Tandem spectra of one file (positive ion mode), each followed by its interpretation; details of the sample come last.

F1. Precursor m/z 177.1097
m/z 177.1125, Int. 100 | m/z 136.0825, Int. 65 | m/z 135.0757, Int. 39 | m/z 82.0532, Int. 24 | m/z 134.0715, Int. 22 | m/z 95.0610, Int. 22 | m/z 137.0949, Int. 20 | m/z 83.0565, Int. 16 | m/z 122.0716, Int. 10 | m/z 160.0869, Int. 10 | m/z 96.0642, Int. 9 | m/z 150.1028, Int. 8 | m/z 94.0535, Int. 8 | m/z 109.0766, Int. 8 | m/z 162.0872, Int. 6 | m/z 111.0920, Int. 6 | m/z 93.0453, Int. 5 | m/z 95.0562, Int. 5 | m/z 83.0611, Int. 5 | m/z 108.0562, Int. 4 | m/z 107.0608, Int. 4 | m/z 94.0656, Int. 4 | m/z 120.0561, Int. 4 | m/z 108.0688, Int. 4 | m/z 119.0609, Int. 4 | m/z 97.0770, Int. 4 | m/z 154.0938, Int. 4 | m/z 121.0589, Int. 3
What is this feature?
Fragments with one fitting formula: 111.0920 C6H11N2+, 109.0766 C6H9N2+, 95.0610 C5H7N2+, 94.0656 C6H8N+. No confident formula. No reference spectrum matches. RT 10.4 min.

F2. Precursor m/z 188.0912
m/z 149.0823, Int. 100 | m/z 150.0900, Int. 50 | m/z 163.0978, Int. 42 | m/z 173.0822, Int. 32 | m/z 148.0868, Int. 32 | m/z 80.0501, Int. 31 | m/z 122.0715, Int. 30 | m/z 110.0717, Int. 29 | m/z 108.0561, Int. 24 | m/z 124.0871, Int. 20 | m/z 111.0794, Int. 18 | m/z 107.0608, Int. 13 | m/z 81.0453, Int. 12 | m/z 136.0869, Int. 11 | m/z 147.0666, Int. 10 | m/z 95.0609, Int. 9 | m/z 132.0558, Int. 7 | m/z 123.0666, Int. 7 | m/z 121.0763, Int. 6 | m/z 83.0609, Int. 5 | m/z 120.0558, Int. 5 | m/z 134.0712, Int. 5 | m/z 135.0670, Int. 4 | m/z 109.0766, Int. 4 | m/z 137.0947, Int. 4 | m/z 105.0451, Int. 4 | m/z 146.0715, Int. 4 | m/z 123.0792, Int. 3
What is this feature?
Fragments with one fitting formula: 173.0822 C9H9N4+, 149.0823 C7H9N4+, 147.0666 C7H7N4+, 124.0871 C6H10N3+, 123.0666 C5H7N4+, 121.0763 C7H9N2+, 110.0717 C5H8N3+, 108.0561 C5H6N3+, 107.0608 C6H7N2+, 95.0609 C5H7N2+, 83.0609 C4H7N2+, 81.0453 C4H5N2+, 80.0501 C5H6N+. No confident formula. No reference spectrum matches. RT 10.7 min.

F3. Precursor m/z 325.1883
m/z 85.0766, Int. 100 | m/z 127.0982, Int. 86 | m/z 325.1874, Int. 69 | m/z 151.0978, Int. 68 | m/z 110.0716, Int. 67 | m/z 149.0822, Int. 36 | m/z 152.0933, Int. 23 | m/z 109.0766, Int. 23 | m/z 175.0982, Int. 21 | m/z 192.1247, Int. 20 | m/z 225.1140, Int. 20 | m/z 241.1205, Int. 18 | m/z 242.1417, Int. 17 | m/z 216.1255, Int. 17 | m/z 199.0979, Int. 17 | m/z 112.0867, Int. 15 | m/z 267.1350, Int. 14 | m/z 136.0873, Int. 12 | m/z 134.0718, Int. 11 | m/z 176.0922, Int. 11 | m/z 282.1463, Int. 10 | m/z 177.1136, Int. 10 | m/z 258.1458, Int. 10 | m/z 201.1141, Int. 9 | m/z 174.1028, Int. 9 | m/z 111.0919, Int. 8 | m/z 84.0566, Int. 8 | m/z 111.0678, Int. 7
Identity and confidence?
Fragments with one fitting formula: 174.1028 C10H12N3+, 152.0933 C6H10N5+, 151.0978 C7H11N4+, 149.0822 C7H9N4+, 127.0982 C5H11N4+, 111.0919 C6H11N2+, 110.0716 C5H8N3+, 109.0766 C6H9N2+, 85.0766 C4H9N2+. Candidate ion formulas, none certain: C15H25N4O4+ (score 0.38, explains 75%). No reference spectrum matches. RT 11.0 min.

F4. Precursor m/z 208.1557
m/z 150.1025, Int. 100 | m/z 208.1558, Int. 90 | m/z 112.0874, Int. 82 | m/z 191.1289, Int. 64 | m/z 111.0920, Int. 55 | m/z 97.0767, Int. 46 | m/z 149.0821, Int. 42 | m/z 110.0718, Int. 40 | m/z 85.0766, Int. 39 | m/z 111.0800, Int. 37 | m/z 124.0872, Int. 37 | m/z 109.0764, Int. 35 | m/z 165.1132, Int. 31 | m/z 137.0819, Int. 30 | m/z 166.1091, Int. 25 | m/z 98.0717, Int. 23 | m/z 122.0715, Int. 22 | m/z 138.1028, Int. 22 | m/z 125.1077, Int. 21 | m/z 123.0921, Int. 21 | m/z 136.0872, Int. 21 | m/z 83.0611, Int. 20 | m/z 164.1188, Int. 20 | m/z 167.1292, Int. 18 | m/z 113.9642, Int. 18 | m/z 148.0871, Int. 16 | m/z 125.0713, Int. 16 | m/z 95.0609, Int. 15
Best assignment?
Precursor loses NH3 to 191.1289, C3H9N to 149.0821. Fragments with one fitting formula: 167.1292 C8H15N4+, 166.1091 C7H12N5+, 164.1188 C9H14N3+, 148.0871 C8H10N3+, 138.1028 C7H12N3+, 125.1077 C7H13N2+, 124.0872 C6H10N3+, 123.0921 C7H11N2+, 112.0874 C5H10N3+, 111.0920 C6H11N2+, 110.0718 C5H8N3+, 109.0764 C6H9N2+, 98.0717 C4H8N3+, 97.0767 C5H9N2+, 95.0609 C5H7N2+, 85.0766 C4H9N2+. No confident formula. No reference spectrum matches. RT 13.3 min.

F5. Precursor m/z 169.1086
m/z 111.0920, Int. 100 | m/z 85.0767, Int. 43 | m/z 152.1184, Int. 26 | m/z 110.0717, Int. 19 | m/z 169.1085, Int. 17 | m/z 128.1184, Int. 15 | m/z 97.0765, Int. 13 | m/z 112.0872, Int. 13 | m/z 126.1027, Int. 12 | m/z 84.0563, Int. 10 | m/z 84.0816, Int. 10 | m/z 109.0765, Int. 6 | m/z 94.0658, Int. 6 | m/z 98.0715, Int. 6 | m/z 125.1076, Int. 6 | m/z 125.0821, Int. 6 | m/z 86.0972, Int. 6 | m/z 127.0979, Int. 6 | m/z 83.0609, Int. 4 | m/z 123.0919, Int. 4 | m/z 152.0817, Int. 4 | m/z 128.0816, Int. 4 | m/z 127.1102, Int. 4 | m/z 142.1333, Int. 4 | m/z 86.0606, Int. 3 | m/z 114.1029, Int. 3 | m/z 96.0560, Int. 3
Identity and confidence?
Precursor loses HNCO to 126.1027. Fragments with one fitting formula: 127.0979 C5H11N4+, 126.1027 C6H12N3+, 125.1076 C7H13N2+, 125.0821 C5H9N4+, 112.0872 C5H10N3+, 111.0920 C6H11N2+, 110.0717 C5H8N3+, 109.0765 C6H9N2+, 98.0715 C4H8N3+, 97.0765 C5H9N2+, 94.0658 C6H8N+, 86.0972 C5H12N+, 85.0767 C4H9N2+, 84.0563 C3H6N3+. No confident formula. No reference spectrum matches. RT 14.0 min.

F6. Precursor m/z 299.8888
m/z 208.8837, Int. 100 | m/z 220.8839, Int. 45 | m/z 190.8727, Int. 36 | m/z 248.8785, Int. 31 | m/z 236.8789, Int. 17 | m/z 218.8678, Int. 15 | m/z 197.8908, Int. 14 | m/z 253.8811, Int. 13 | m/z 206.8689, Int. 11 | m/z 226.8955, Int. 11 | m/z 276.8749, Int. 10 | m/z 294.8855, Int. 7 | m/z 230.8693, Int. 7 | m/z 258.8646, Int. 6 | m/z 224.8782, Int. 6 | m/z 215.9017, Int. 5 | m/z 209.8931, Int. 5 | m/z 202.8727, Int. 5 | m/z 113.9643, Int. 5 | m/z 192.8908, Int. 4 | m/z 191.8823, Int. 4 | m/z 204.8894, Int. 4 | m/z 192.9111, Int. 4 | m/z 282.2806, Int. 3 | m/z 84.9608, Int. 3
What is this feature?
Likely inorganic or metal-containing ion. (p = 0.80). RT 14.2 min.

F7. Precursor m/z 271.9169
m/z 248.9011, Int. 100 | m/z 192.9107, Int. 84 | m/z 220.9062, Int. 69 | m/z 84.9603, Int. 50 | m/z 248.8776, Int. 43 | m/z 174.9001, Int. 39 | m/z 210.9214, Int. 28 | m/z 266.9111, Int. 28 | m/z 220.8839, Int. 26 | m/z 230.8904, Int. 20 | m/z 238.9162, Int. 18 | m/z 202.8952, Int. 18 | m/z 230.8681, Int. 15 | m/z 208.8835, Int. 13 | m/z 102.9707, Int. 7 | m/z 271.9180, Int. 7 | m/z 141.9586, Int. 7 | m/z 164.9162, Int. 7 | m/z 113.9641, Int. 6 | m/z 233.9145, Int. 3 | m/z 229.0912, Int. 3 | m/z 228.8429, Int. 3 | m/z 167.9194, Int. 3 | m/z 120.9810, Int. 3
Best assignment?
Likely inorganic or metal-containing ion. (p = 0.80). RT 14.3 min.

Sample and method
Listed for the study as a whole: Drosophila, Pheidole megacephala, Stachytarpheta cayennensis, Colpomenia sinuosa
MS platform: Q Exactive
Sample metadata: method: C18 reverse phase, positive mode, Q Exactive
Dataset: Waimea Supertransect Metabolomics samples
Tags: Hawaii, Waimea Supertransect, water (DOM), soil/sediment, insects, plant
